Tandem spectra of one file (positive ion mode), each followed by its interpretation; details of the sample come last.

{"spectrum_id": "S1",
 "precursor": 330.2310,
 "peak_list": [[116.1076, 100, "C6H14NO+"], [123.1151, 23, "C9H15+"], [142.1211, 21, "C8H16NO+"], [180.8348, 14], [183.1169, 24, "C14H15+"], [198.1820, 18], [199.0853, 14], [211.9607, 14]]}
ID: Tentative composition C17H32NO5+. This scan alone may not settle the call. (p = 0.63). Retention 3.1 min.

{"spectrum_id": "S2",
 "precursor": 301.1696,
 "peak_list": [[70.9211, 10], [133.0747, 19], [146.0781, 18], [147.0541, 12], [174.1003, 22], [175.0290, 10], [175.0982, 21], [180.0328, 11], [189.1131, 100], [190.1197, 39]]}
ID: Composition C19H22N2Na+; not identified further. Another ion of the same compound would help confirm this. Some main peaks are unassigned, so the spectrum may be mixed. Retention 3.4 min.

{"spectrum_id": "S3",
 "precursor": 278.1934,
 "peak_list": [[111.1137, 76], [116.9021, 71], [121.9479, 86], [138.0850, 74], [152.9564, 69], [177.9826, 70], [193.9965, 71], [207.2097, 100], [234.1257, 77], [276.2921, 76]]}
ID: Tentative composition C20H24N+. This scan alone may not settle the call. Some main peaks are unassigned, so the spectrum may be mixed. Retention 3.5 min.

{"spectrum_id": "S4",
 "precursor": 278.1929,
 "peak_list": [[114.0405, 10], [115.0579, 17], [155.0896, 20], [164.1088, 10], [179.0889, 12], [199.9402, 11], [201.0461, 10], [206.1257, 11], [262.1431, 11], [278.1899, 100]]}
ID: Tentative composition C20H24N+. This scan alone may not settle the call. Retention 3.5 min.

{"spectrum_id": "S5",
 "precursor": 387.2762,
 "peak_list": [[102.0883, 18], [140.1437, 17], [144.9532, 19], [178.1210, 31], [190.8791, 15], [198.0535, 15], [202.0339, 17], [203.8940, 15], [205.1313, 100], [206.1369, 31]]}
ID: Tentative composition C20H36N4NaO2+. This scan alone may not settle the call. Retention 3.5 min.

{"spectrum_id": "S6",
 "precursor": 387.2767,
 "peak_list": [[97.0128, 16], [121.1031, 14], [140.9529, 18], [157.9939, 15], [168.1438, 22], [179.1162, 19], [196.1393, 15, "C8H19N3NaO+"], [205.1308, 100], [253.1311, 17], [282.8877, 14]]}
ID: Composition C20H36N4NaO2+; not identified further. This scan alone may not settle the call. (p = 0.92). Retention 3.5 min.

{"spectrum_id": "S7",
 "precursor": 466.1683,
 "peak_list": [[91.0557, 23], [106.0652, 46, "C7H8N+"], [114.0366, 100, "C5H8NS+"], [134.0517, 26], [155.0806, 25, "C7H11N2O2+"], [160.0416, 100, "C6H10NO2S+"], [192.0496, 23, "C6H10NO6+"], [202.0972, 95, "C11H12N3O+"], [205.1350, 26], [216.0928, 25]]}
ID: Likely bacampicillin, CCOC(=O)OC(C)OC(=O)C1N2C(=O)C(NC(=O)C(N)c3ccccc3)C2SC1(C)C or a close isomer (C21H27N3O7S, [M+H]+). Class: Peptidomimetics. (p = 0.78). Retention 3.6 min.
Ranked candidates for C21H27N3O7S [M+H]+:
bacampicillin, CCOC(=O)OC(C)OC(=O)C1N2C(=O)C(NC(=O)C(N)c3ccccc3)C2SC1(C)C: 78%
CC(C)OC(=O)OCOC(=O)C1N2C(=O)C(NC(=O)C(N)c3ccccc3)C2SC1(C)C: 13%
none of these: 9%

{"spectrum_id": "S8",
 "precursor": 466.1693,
 "peak_list": [[102.0943, 39], [106.0643, 59, "C7H8N+"], [114.0385, 49, "C5H8NS+"], [115.0416, 41], [127.0372, 54], [142.0421, 39, "C5H8N3S+"], [142.0636, 36, "C10H8N+"], [160.0403, 100], [202.0996, 98, "C8H16N3OS+"], [232.0836, 43]]}
ID: Tentatively bacampicillin, CCOC(=O)OC(C)OC(=O)C1N2C(=O)C(NC(=O)C(N)c3ccccc3)C2SC1(C)C or a related isomer (C21H27N3O7S, [M+H]+). (p = 0.56). Retention 3.6 min.
Ranked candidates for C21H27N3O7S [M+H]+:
bacampicillin, CCOC(=O)OC(C)OC(=O)C1N2C(=O)C(NC(=O)C(N)c3ccccc3)C2SC1(C)C: 35%
none of these: 65%

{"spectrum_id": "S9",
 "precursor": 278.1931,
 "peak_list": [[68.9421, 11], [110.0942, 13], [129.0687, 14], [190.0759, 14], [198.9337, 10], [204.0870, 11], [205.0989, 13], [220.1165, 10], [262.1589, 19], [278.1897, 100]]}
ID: Composition C20H24N+; not identified further. This scan alone may not settle the call. Retention 3.7 min.

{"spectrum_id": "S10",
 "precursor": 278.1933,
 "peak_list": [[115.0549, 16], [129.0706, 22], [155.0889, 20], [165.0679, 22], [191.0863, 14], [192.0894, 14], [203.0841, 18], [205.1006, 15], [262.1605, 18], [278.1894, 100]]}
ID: Tentative composition C20H24N+. This scan alone may not settle the call. Retention 3.7 min.

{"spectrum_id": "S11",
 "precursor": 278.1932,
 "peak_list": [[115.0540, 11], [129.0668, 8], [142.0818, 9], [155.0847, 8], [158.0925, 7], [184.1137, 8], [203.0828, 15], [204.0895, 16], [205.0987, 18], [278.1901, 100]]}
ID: Tentative composition C20H24N+. This scan alone may not settle the call. Retention 3.7 min.

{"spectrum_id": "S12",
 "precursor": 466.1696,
 "peak_list": [[106.0658, 78, "C7H8N+"], [107.0657, 28], [114.0373, 100, "C5H8NS+"], [127.0331, 35], [134.0585, 26, "C8H8NO+"], [142.0618, 22, "C5H8N3O2+"], [160.0419, 30, "C6H10NO2S+"], [165.0663, 19, "C8H9N2O2+"], [202.0958, 46, "C11H12N3O+"], [231.0934, 26]]}
ID: Tentatively bacampicillin, CCOC(=O)OC(C)OC(=O)C1N2C(=O)C(NC(=O)C(N)c3ccccc3)C2SC1(C)C or a related isomer (C21H27N3O7S, [M+H]+). (p = 0.58). Retention 3.8 min.
Ranked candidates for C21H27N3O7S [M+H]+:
bacampicillin, CCOC(=O)OC(C)OC(=O)C1N2C(=O)C(NC(=O)C(N)c3ccccc3)C2SC1(C)C: 58%
none of these: 42%

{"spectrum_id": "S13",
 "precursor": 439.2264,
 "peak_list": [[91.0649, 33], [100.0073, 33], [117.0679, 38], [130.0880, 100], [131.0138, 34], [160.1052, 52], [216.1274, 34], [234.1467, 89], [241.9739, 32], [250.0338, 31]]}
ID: Tentative composition C25H31N2O5+. Retention 4.0 min.

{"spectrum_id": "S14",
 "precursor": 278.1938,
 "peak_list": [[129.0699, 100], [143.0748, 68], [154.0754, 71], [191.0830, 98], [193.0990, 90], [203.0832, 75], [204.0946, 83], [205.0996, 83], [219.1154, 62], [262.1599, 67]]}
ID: Composition C20H24N+; not identified further. This scan alone may not settle the call. Retention 4.0 min.

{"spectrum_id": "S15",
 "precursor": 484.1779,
 "peak_list": [[97.1069, 30], [106.0625, 39], [128.0502, 67, "C9H6N+"], [137.0739, 30, "C4H13N2OS+"], [158.0539, 32, "C5H8N3O3+"], [168.0637, 32, "C8H10NO3+"], [174.0551, 51, "C10H8NO2+"], [242.2467, 33], [261.1021, 100], [278.1343, 51]]}
ID: Tentative composition C21H30N3O8S+. Another ion of the same compound would help confirm this. (p = 0.59). Retention 4.0 min.

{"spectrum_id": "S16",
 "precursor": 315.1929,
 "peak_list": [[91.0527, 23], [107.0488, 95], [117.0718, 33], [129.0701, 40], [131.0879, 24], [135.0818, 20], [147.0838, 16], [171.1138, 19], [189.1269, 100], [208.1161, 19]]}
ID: Tentative composition C20H27O3+. This scan alone may not settle the call. Some main peaks are unassigned, so the spectrum may be mixed. Retention 4.0 min.

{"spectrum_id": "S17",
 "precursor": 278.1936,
 "peak_list": [[114.0381, 7], [129.0696, 12, "C10H9+"], [155.0864, 8, "C12H11+"], [178.0786, 7], [191.0849, 8, "C15H11+"], [204.0919, 8], [205.1000, 14, "C16H13+"], [217.1034, 9], [262.1567, 12, "C19H20N+"], [278.1910, 100, "C20H24N+ precursor"]]}
ID: Tentatively Diphemanil, C[N+]1(C)CCC(=C(c2ccccc2)c2ccccc2)CC1 or a related isomer (C20H24N, [M]+). (p = 0.51). Retention 4.0 min.
Ranked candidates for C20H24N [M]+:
Diphemanil, C[N+]1(C)CCC(=C(c2ccccc2)c2ccccc2)CC1: 35%
none of these: 65%

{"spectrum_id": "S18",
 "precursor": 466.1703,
 "peak_list": [[106.0658, 50, "C7H8N+"], [114.0373, 100, "C5H8NS+"], [127.0323, 13, "C5H7N2S+"], [134.0592, 25, "C8H8NO+"], [142.0557, 12], [160.0424, 67, "C6H10NO2S+"], [174.0540, 14, "C10H8NO2+"], [186.0599, 17], [188.0720, 21], [202.0983, 64]]}
ID: Tentatively bacampicillin, CCOC(=O)OC(C)OC(=O)C1N2C(=O)C(NC(=O)C(N)c3ccccc3)C2SC1(C)C or a related isomer (C21H27N3O7S, [M+H]+). (p = 0.58). Retention 4.0 min.
Ranked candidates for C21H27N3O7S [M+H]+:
bacampicillin, CCOC(=O)OC(C)OC(=O)C1N2C(=O)C(NC(=O)C(N)c3ccccc3)C2SC1(C)C: 58%
none of these: 42%

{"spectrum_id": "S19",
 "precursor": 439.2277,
 "peak_list": [[117.0697, 57, "C9H9+"], [130.0871, 34, "C6H12NO2+"], [132.0829, 21], [134.0958, 15, "C9H12N+"], [135.1048, 16], [160.1127, 100, "C11H14N+"], [161.1144, 19], [234.1485, 97, "C14H20NO2+"], [236.1519, 15], [365.1929, 18]]}
ID: Tentatively quinapril, CCOC(=O)C(CCc1ccccc1)NC(C)C(=O)N1Cc2ccccc2CC1C(=O)O or a related isomer (C25H30N2O5, [M+H]+). (p = 0.58). Retention 4.1 min.
Ranked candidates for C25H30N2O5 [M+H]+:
quinapril, CCOC(=O)C(CCc1ccccc1)NC(C)C(=O)N1Cc2ccccc2CC1C(=O)O: 58%
none of these: 42%

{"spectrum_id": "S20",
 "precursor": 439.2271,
 "peak_list": [[91.0536, 28, "C7H7+"], [102.0559, 8, "C4H8NO2+"], [117.0699, 49, "C9H9+"], [118.0748, 11], [130.0863, 41, "C6H12NO2+"], [132.0831, 14], [134.0954, 18, "C9H12N+"], [160.1122, 44, "C11H14N+"], [234.1480, 100, "C14H20NO2+"], [235.1511, 9]]}
ID: Tentatively quinapril, CCOC(=O)C(CCc1ccccc1)NC(C)C(=O)N1Cc2ccccc2CC1C(=O)O or a related isomer (C25H30N2O5, [M+H]+). (p = 0.69). Retention 4.1 min.
Ranked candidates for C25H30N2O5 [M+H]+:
quinapril, CCOC(=O)C(CCc1ccccc1)NC(C)C(=O)N1Cc2ccccc2CC1C(=O)O: 69%
none of these: 31%

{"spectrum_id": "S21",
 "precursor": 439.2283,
 "peak_list": [[91.0536, 10, "C7H7+"], [117.0697, 60, "C9H9+"], [118.0734, 15], [130.0866, 43, "C6H12NO2+"], [134.0967, 30, "C9H12N+"], [160.1115, 63, "C11H14N+"], [161.1158, 13], [234.1484, 100, "C14H20NO2+"], [235.1489, 19], [365.1801, 8]]}
ID: Tentatively quinapril, CCOC(=O)C(CCc1ccccc1)NC(C)C(=O)N1Cc2ccccc2CC1C(=O)O or a related isomer (C25H30N2O5, [M+H]+). (p = 0.70). Retention 4.1 min.
Ranked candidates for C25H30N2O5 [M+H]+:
quinapril, CCOC(=O)C(CCc1ccccc1)NC(C)C(=O)N1Cc2ccccc2CC1C(=O)O: 70%
none of these: 30%

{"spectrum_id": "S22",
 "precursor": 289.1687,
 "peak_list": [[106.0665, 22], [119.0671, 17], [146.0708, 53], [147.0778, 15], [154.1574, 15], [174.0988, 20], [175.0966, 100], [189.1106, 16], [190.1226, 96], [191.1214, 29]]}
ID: Composition C18H22N2Na+; not identified further. Another ion of the same compound would help confirm this. Some main peaks are unassigned, so the spectrum may be mixed. Retention 4.2 min.

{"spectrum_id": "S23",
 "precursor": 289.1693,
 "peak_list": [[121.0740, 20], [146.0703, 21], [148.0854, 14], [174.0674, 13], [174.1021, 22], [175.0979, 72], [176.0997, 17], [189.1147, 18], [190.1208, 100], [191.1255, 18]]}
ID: Composition C18H22N2Na+; not identified further. Another ion of the same compound would help confirm this. Some main peaks are unassigned, so the spectrum may be mixed. Retention 4.2 min.

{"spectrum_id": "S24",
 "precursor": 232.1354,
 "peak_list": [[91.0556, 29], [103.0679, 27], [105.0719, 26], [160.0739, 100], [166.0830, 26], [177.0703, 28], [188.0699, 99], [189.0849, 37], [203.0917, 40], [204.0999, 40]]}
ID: [M+H]+ of C14H17NO2; best candidate, uncertain: 7-Diethylamino-4-methylcoumarin, CCN(CC)c1ccc2c(C)cc(=O)oc2c1. Retention 5.1 min.

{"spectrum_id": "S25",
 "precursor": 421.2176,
 "peak_list": [[91.0542, 24, "C7H7+"], [117.0691, 100, "C9H9+"], [118.0747, 18], [132.0813, 37, "C9H10N+"], [160.0735, 21, "C10H10NO+"], [160.1114, 49, "C11H14N+"], [205.1318, 19, "C12H17N2O+"], [231.1107, 51, "C13H15N2O2+"], [232.1196, 31], [319.1815, 45, "C21H23N2O+"]]}
ID: Tentatively quinapril, CCOC(=O)C(CCc1ccccc1)NC(C)C(=O)N1Cc2ccccc2CC1C(=O)O or a related isomer (C25H30N2O5, [M+H-H2O]+). (p = 0.56). Retention 5.2 min.
Ranked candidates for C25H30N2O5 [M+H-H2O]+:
quinapril, CCOC(=O)C(CCc1ccccc1)NC(C)C(=O)N1Cc2ccccc2CC1C(=O)O: 35%
none of these: 65%

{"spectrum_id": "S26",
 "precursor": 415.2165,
 "peak_list": [[51.9505, 5], [103.0572, 11], [107.0853, 9, "C8H11+"], [111.0422, 6, "C6H7O2+"], [117.0728, 6], [119.0857, 100, "C9H11+"], [120.0918, 6], [135.0826, 10], [158.9767, 18], [201.0221, 5, "C11H6ClN2+"]]}
ID: Tentative composition C24H32ClN2O2+. (p = 0.59). Retention 5.2 min.

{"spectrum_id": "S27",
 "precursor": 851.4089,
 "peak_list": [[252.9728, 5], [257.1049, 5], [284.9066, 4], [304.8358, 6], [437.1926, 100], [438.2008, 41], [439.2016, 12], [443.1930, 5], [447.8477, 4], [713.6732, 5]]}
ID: Tentative composition C48H60NaO12+. This scan alone may not settle the call. (p = 0.76). Retention 5.2 min.
Ranked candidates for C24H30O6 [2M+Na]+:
Eplerenone, COC(=O)C1CC2=CC(=O)CCC2(C)C23OC2CC2(C)C(CCC24CCC(=O)O4)C13: 30%
none of these: 70%

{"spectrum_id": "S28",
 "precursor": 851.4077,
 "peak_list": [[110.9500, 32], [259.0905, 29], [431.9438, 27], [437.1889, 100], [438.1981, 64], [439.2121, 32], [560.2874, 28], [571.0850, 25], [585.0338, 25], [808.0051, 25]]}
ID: Tentative composition C48H60NaO12+. This scan alone may not settle the call. Some main peaks are unassigned, so the spectrum may be mixed. Retention 5.4 min.

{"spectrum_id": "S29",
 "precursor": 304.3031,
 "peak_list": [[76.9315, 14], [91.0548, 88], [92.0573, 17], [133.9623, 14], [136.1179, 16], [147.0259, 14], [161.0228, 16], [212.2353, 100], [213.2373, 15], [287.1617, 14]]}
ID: Composition C21H38N+; not identified further. This scan alone may not settle the call. Some main peaks are unassigned, so the spectrum may be mixed. Retention 5.4 min.

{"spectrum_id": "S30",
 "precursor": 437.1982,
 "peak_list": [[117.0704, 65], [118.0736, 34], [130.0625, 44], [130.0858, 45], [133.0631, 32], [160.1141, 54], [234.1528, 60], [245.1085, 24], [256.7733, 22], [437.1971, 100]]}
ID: Tentative composition C24H30NaO6+. Another ion of the same compound would help confirm this. Some main peaks are unassigned, so the spectrum may be mixed. Retention 5.5 min.

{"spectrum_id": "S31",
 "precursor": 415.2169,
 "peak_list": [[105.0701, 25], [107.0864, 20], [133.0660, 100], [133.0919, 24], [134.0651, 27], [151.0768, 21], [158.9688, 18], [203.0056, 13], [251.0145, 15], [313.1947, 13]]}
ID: Tentative composition C24H31O6+. This scan alone may not settle the call. Some main peaks are unassigned, so the spectrum may be mixed. Retention 5.6 min.

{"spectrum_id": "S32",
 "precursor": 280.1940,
 "peak_list": [[95.0855, 19, "C7H11+"], [106.0614, 26], [109.1043, 25], [119.0875, 22], [150.0897, 55, "C9H12NO+"], [152.1068, 17, "C9H14NO+"], [195.0863, 34], [224.1258, 100, "C12H18NO3+"], [225.1323, 27], [280.1939, 42]]}
ID: Tentative composition C16H26NO3+. This scan alone may not settle the call. (p = 0.80). Retention 5.8 min.

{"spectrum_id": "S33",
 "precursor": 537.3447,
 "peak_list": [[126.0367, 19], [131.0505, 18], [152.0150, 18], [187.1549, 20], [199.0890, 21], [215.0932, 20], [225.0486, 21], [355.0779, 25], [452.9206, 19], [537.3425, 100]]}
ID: Tentative composition C28H50NaO8+. This scan alone may not settle the call. Some main peaks are unassigned, so the spectrum may be mixed. Retention 5.9 min.

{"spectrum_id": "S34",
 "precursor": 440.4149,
 "peak_list": [[102.0913, 22, "C5H12NO+"], [128.1054, 15, "C7H14NO+"], [190.1073, 9], [275.8986, 9], [283.2624, 100, "C18H35O2+"], [284.2675, 33], [300.2833, 10], [301.2868, 11], [340.3205, 73, "C21H42NO2+"], [341.3245, 29]]}
ID: C27H54NO3+; most likely C27H53NO3 as [M+H]+. No structure assigned. This scan alone may not settle the call. (p = 0.82). Retention 6.0 min.
Ranked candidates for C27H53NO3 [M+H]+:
CCCCCCCCCCCCCCCC(=O)OCCN1C(C)(C)CC(O)CC1(C)C (in silico): 18%
none of these: 82%

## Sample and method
MS platform: maXis
Preparation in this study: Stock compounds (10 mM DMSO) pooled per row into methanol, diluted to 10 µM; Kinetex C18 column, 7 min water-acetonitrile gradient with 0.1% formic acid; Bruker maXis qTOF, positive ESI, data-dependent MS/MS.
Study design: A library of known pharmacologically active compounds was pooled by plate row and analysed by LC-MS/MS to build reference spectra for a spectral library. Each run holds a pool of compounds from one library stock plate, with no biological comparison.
Extract: methanol
Dose: 10 µM
Run type: standard
Study: NIH Pharmacologically Active Library
